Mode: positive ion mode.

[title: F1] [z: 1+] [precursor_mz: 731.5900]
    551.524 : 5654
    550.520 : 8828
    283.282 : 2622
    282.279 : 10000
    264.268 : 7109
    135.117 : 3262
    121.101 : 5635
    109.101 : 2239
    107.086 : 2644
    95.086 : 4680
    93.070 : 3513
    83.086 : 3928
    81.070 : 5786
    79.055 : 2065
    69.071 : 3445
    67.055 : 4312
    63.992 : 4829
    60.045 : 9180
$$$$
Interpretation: A weak lead: HexCer 35:1;O3, C41H79NO9, [M+H]+. The selected precursor is its M+1 isotope peak. Confidence 0.65. RT = 9.4 min

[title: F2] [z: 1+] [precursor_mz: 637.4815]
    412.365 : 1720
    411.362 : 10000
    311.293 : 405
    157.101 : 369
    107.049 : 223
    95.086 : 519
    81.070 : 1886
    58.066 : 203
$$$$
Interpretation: By mass alone: 95.086 C7H11+, 81.070 C6H9+. No formula scored well. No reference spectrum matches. RT = 9.4 min

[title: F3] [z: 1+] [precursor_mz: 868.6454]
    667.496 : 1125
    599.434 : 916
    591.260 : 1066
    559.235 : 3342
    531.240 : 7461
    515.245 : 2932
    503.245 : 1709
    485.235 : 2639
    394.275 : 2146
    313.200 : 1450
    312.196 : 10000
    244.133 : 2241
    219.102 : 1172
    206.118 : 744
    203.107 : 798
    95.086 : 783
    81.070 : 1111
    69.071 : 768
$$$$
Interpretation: By mass alone: 95.086 C7H11+, 81.070 C6H9+, 69.071 C5H9+. No formula scored well. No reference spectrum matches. RT = 9.5 min

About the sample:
Organism or sample type: Euphorbiaceae
Mass spectrometer: Q-Exactive Plus
Preparation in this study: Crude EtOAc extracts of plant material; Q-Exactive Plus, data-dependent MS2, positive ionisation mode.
Method: Q-Exactive Plus, ddMS2, positive mode
Setting: New Caledonia
Extract: ethyl acetate
Material: plant crude extract
Title: New Caledonian Euphorbiaceae part1
